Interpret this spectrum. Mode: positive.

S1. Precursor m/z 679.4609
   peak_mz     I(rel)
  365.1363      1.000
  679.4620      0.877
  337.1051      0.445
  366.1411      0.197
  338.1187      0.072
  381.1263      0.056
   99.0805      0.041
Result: Tentative composition C33H68NaO12+. This ion alone may not settle the call. Elutes at 5.2 min.

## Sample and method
Organism: Homo sapiens
Instrument: maXis
Material: feces
Project: Danone fermentation study
